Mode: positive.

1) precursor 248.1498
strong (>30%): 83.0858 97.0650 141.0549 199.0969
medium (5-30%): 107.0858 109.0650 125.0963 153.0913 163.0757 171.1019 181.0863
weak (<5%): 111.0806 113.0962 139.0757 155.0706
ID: Ion C11H22NO5+, likely [M+NH4]+ of C11H18O5; structure open. Estimated probability 0.99. RT = 282 s.
Peaks:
83.0858 = C6H11+ (loss of C5H11NO5)
97.0650 = C6H9O+ (loss of C5H13NO4)
107.0858 = C8H11+ (loss of C3H11NO5)
109.0650 = C7H9O+ (loss of C4H13NO4)
125.0963 = C8H13O+ (loss of C3H9NO4)
153.0913 = C9H13O2+ (loss of C2H9NO3)
163.0757 = C10H11O2+ (loss of CH11NO3)
171.1019 = C9H15O3+ (loss of C2H7NO2)
181.0863 = C10H13O3+ (loss of CH9NO2)
199.0969 = C10H15O4+ (loss of CH7NO)

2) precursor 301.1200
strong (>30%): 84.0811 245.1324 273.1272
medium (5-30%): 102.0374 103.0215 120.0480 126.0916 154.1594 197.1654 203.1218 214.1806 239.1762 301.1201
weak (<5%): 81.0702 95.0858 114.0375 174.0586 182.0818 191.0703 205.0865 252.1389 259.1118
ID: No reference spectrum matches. No confident formula. Low-mass fragments fit 126.0916 C7H12NO+, 84.0811 C5H10N+. Often a marker: 84.0811 (lysine or pipecolate immonium); isomers are possible. RT = 273 s

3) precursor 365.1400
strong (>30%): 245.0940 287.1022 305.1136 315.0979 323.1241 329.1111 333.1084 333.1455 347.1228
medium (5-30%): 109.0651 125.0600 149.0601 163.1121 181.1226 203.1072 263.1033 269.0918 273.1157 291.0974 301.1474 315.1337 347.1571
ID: Likely metal adduct ion. Estimated probability 0.57. RT = 259 s

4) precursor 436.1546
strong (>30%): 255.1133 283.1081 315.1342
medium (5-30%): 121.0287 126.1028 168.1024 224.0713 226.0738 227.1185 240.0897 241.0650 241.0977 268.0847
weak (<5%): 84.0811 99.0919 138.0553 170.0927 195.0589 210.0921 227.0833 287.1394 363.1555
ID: Tentative composition C20H26N3O6S+. Another ion of the same compound would help confirm this. Estimated probability 0.63. RT = 278 s.
Peaks:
121.0287 = C7H5O2+
126.1028 = C6H12N3+
168.1024 = C9H14NO2+
226.0738 = C13H10N2O2+•
227.1185 = C14H15N2O+
241.0977 = C14H13N2O2+ (loss of C6H13NO4S)
255.1133 = C15H15N2O2+ (loss of C5H11NO4S)
283.1081 = C16H15N2O3+ (loss of C4H11NO3S)
315.1342 = C17H19N2O4+ (loss of C3H7NO2S)

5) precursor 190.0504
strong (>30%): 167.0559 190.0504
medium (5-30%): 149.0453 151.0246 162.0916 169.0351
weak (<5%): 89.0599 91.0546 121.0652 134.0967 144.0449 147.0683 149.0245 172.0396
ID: The ion is C10H8NO3+. RT = 282 s

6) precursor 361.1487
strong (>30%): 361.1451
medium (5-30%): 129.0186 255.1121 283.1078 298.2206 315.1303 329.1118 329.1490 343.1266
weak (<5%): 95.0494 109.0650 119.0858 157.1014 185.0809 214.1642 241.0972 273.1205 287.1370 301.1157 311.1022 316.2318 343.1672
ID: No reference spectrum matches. No confident formula. Low-mass fragments fit 157.1014 C12H13+, 129.0186 C5H5O4+, 119.0858 C9H11+, 109.0650 C7H9O+, 95.0494 C6H7O+. RT = 286 s

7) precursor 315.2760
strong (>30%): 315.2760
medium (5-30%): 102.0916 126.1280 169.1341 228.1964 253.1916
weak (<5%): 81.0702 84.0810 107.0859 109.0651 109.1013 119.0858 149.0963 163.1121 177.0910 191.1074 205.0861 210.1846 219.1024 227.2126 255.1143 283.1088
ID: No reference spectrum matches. Tentative formulas, best first: C16H35N4O2+ (71% of fragment height). Low-mass fragments fit 169.1341 C9H17N2O+, 126.1280 C8H16N+, 109.1013 C8H13+, 109.0651 C7H9O+, 107.0859 C8H11+, 102.0916 C5H12NO+, 84.0810 C5H10N+, 81.0702 C6H9+. RT = 272 s

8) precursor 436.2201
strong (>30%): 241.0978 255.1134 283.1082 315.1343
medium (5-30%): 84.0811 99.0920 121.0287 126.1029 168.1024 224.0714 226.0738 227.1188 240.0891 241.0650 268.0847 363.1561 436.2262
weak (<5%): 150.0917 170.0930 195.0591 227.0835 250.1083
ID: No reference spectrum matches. No confident formula. Low-mass fragments fit 168.1024 C9H14NO2+, 126.1029 C6H12N3+, 99.0920 C5H11N2+, 84.0811 C5H10N+. RT = 280 s

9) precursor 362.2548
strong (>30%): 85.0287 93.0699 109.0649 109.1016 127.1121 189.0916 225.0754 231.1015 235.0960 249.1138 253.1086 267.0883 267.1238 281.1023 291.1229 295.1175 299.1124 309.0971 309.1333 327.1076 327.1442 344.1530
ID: Tentative composition C18H36NO6+. The call may need more than this one scan. RT = 270 s

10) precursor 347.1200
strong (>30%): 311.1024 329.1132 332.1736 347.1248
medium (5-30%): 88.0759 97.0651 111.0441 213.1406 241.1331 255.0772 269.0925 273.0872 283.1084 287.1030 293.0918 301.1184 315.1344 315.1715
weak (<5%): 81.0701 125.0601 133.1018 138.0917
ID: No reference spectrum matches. No confident formula. Low-mass fragments fit 111.0441 C6H7O2+, 97.0651 C6H9O+, 88.0759 C4H10NO+. RT = 288 s

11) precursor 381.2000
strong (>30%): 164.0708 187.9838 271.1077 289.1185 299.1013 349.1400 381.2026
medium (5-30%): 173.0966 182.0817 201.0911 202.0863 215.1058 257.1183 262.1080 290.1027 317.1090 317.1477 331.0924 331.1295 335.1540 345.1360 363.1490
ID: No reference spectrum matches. No confident formula. RT = 265 s

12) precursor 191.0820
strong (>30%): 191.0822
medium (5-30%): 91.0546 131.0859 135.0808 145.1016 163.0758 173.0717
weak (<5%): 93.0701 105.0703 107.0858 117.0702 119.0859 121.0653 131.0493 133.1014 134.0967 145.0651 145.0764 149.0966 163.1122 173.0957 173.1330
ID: Ion C10H11N2O2+, likely [M+H]+ of C10H10N2O2; structure open. Estimated probability 0.70. RT = 278 s.
Peaks:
91.0546 = C7H7+ (loss of C3H4N2O2)
93.0701 = C7H9+ (loss of C3H2N2O2)
105.0703 = C8H9+ (loss of C2H2N2O2)
107.0858 = C8H11+ (loss of C2N2O2)
117.0702 = C9H9+ (loss of CH2N2O2)
119.0859 = C9H11+ (loss of CN2O2)
121.0653 = C8H9O+ (loss of C2H2N2O)
131.0493 = C9H7O+ (loss of CH4N2O)
135.0808 = C9H11O+ (loss of CN2O)
145.0764 = C9H9N2+ (loss of CH2O2)
173.0717 = C10H9N2O+ (loss of H2O)
191.0822 = precursor

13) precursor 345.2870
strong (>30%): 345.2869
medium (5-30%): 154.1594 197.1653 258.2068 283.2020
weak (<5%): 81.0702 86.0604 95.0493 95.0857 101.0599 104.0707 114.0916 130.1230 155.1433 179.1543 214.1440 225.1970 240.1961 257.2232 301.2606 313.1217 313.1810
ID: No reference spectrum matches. Tentative formulas, best first: C17H37N4O3+ (86% of fragment height). Low-mass fragments fit 155.1433 C10H19O+, 154.1594 C10H20N+, 130.1230 C7H16NO+, 114.0916 C6H12NO+, 104.0707 C4H10NO2+, 101.0599 C5H9O2+, 95.0857 C7H11+, 95.0493 C6H7O+, 86.0604 C4H8NO+, 81.0702 C6H9+. RT = 269 s

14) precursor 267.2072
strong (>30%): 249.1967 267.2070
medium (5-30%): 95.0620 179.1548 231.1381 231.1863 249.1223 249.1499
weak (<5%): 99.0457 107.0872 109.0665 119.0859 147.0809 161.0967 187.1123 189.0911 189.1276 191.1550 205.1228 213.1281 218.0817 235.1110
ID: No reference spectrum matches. No confident formula. Mass differences fit H2O to 249.1967, 2 H2O to 231.1863. Low-mass fragments fit 119.0859 C9H11+. RT = 277 s

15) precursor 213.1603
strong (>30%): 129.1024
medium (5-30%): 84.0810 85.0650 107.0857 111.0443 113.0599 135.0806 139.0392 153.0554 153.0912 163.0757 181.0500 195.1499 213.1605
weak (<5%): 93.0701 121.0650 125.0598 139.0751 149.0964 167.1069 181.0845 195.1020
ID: Ion C11H21N2O2+, likely [M+H]+ of C11H20N2O2; structure open. Estimated probability 0.83. RT = 270 s.
Peaks:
84.0810 = C5H10N+ (loss of C6H11NO2)
85.0650 = C5H9O+ (loss of C6H12N2O)
107.0857 = C8H11+ (loss of C3H10N2O2)
111.0443 = C6H7O2+ (loss of C5H14N2)
113.0599 = C6H9O2+ (loss of C5H12N2)
129.1024 = C6H13N2O+ (loss of C5H8O)
135.0806 = C9H11O+ (loss of C2H10N2O)
153.0912 = C9H13O2+ (loss of C2H8N2)
195.1499 = C11H19N2O+ (loss of H2O)
213.1605 = precursor

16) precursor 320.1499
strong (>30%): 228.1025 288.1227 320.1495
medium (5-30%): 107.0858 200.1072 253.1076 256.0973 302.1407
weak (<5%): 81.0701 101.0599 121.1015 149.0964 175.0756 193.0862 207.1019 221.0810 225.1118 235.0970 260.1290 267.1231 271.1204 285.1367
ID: Ion C17H22NO5+, likely [M+H]+ of C17H21NO5; structure open. Estimated probability 0.84. RT = 288 s.
Peaks:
107.0858 = C8H11+
193.0862 = C11H13O3+ (loss of C6H9NO2)
200.1072 = C13H14NO+ (loss of C4H8O4)
228.1025 = C14H14NO2+ (loss of C3H8O3)
235.0970 = C13H15O4+ (loss of C4H7NO)
253.1076 = C13H17O5+ (loss of C4H5N)
256.0973 = C15H14NO3+ (loss of C2H8O2)
288.1227 = C16H18NO4+ (loss of CH4O)
320.1495 = precursor

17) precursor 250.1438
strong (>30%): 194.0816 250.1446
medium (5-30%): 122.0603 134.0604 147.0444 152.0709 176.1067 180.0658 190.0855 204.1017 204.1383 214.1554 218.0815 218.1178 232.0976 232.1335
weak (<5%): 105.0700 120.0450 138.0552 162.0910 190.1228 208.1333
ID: Tentative composition C14H20NO3+. Estimated probability 0.88. RT = 266 s.
Peaks:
105.0700 = C8H9+ (loss of C6H11NO3)
120.0450 = C7H6NO+ (loss of C7H14O2)
122.0603 = C7H8NO+ (loss of C7H12O2)
134.0604 = C8H8NO+ (loss of C6H12O2)
138.0552 = C7H8NO2+ (loss of C7H12O)
147.0444 = C9H7O2+ (loss of C5H13NO)
152.0709 = C8H10NO2+ (loss of C6H10O)
162.0910 = C10H12NO+ (loss of C4H8O2)
176.1067 = C11H14NO+ (loss of C3H6O2)
180.0658 = C9H10NO3+ (loss of C5H10)
190.1228 = C12H16NO+ (loss of C2H4O2)
194.0816 = C10H12NO3+ (loss of C4H8)
204.1017 = C12H14NO2+ (loss of C2H6O)
204.1383 = C13H18NO+ (loss of CH2O2)
208.1333 = C12H18NO2+ (loss of C2H2O)
218.1178 = C13H16NO2+ (loss of CH4O)
232.1335 = C14H18NO2+ (loss of H2O)
250.1446 = precursor

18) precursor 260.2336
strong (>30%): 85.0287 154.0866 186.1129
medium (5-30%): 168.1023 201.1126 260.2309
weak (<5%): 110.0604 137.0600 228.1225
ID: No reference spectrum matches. No confident formula. RT = 272 s

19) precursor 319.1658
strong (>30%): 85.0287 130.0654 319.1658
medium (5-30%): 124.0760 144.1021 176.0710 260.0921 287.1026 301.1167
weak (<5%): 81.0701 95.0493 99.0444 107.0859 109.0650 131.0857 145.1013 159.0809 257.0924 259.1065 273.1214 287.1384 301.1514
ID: [M+H]+ of C17H22N2O4; a weak lead is C[N+](C)(C)CC(CC(=O)[O-])OC(=O)Cc1c[nH]c2ccccc12 or something close to it. Estimated probability 0.50. RT = 255 s.
Chance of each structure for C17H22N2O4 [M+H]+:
C[N+](C)(C)CC(CC(=O)[O-])OC(=O)Cc1c[nH]c2ccccc12 0.42
none of these 0.58
Peaks:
85.0287 = C4H5O2+
124.0760 = C7H10NO+ (loss of C10H13NO3)
130.0654 = C9H8N+ (loss of C8H15NO4)
144.1021 = C7H14NO2+ (loss of C10H9NO2)
176.0710 = C10H10NO2+ (loss of C7H13NO2)
260.0921 = C14H14NO4+ (loss of C3H9N)
319.1658 = precursor

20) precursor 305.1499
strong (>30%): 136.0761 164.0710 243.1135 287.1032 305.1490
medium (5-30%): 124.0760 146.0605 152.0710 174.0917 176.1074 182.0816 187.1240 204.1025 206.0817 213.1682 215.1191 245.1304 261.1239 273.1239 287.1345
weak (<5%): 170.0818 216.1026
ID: The ion is C16H21N2O4+. Estimated probability 0.99. RT = 284 s.
Peaks:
124.0760 = C7H10NO+ (loss of C9H11NO3)
136.0761 = C8H10NO+ (loss of C8H11NO3)
146.0605 = C9H8NO+ (loss of C7H13NO3)
152.0710 = C8H10NO2+ (loss of C8H11NO2)
164.0710 = C9H10NO2+ (loss of C7H11NO2)
170.0818 = C8H12NO3+ (loss of C8H9NO)
174.0917 = C11H12NO+ (loss of C5H9NO3)
176.1074 = C11H14NO+ (loss of C5H7NO3)
182.0816 = C9H12NO3+ (loss of C7H9NO)
187.1240 = C12H15N2+ (loss of C4H6O4)
204.1025 = C12H14NO2+ (loss of C4H7NO2)
206.0817 = C11H12NO3+ (loss of C5H9NO)
215.1191 = C13H15N2O+ (loss of C3H6O3)
216.1026 = C13H14NO2+ (loss of C3H7NO2)
243.1135 = C14H15N2O2+ (loss of C2H6O2)
261.1239 = C14H17N2O3+ (loss of C2H4O)
273.1239 = C15H17N2O3+ (loss of CH4O)
305.1490 = precursor

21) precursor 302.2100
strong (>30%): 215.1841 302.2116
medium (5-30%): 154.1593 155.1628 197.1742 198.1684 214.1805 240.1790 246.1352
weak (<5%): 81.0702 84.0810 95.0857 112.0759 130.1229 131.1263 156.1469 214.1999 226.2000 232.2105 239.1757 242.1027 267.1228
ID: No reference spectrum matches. No confident formula. Low-mass fragments fit 154.1593 C10H20N+, 130.1229 C7H16NO+, 112.0759 C6H10NO+, 95.0857 C7H11+, 84.0810 C5H10N+, 81.0702 C6H9+. RT = 271 s

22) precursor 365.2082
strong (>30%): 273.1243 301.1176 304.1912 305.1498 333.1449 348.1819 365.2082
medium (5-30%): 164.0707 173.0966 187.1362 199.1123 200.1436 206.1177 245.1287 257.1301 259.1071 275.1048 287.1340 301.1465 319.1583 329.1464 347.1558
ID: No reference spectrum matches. Tentative formulas, best first: C19H29N2O5+ (55% of fragment height). If C19H29N2O5+: fragment formulas: 348.1819 C19H26NO5+, 305.1498 C16H21N2O4+, 304.1912 C18H26NO3+, 245.1287 C14H17N2O2+, 206.1177 C12H16NO2+, 200.1436 C14H18N+, 199.1123 C14H15O+, 173.0966 C12H13O+, 164.0707 C9H10NO2+. Mass differences fit NH3 to 348.1819. RT = 288 s

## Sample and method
Source given for the study: environmental samples
Mass spectrometer: Q Exactive
Preparation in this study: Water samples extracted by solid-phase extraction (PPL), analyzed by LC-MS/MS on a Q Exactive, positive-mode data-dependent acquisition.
Setting: coral reef, Moorea
Material: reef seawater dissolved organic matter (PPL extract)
Extract: solid-phase extraction (PPL)
Title: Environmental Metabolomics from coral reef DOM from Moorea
